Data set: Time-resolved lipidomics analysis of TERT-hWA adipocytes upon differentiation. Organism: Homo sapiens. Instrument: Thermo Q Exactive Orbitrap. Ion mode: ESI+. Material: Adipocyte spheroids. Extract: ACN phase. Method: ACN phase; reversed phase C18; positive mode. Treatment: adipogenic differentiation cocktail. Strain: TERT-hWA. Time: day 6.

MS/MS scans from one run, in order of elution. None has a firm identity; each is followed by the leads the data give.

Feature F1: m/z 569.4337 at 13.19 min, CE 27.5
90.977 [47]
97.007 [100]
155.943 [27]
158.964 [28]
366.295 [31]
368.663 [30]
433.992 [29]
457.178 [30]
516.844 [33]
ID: Composition C35H62KO3+; not identified further. Another ion of the same compound would help confirm this. Much of the strong signal is not assigned to this ion.

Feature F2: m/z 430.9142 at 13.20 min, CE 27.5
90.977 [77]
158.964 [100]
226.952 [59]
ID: Probably not a sample metabolite as such: salt cluster ion, C6H6O12Na7+. (p = 0.84)

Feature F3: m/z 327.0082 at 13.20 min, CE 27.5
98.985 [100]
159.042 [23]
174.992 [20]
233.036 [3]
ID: Best ion formula, uncertain: C9H19Cl3O4P+.

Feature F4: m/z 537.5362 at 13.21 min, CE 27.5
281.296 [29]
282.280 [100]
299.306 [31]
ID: Likely N-[2-(hexadecanoylamino)ethyl]hexadecanamide, CCCCCCCCCCCCCCCC(=O)NCCNC(=O)CCCCCCCCCCCCCCC or a close isomer (C34H68N2O2, [M+H]+). Likely class: Fatty Acyls. (p = 0.73).
Peaks:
  281.296 C18H37N2+
  282.280 C18H36NO+
  299.306 C18H39N2O+
Chance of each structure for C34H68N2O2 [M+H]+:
  N-[2-(hexadecanoylamino)ethyl]hexadecanamide, CCCCCCCCCCCCCCCC(=O)NCCNC(=O)CCCCCCCCCCCCCCC 0.73
  2-hexyl-N-[2-(2-hexyldecanoylamino)ethyl]decanamide, CCCCCCCCC(CCCCCC)C(=O)NCCNC(=O)C(CCCCCC)CCCCCCCC 0.04
  something else 0.23

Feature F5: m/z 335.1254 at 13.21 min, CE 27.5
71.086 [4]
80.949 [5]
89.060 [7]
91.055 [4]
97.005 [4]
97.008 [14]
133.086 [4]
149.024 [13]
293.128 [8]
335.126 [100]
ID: Composition C19H20NaO4+; not identified further. Another ion of the same compound would help confirm this.

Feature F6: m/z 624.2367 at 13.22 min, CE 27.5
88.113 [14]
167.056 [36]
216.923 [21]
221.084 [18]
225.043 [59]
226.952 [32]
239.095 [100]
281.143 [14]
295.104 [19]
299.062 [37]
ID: Reads as siloxane background ion. (p = 0.95)

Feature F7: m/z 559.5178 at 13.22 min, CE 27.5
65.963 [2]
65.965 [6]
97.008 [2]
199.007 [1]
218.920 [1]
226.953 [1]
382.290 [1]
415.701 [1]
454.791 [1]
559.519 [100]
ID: Composition C34H68N2NaO2+; not identified further. Another ion of the same compound would help confirm this.

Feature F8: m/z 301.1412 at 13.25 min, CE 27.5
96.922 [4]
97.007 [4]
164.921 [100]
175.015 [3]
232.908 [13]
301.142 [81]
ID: Composition C16H22NaO4+; not identified further. Another ion of the same compound would help confirm this. Much of the strong signal is not assigned to this ion.
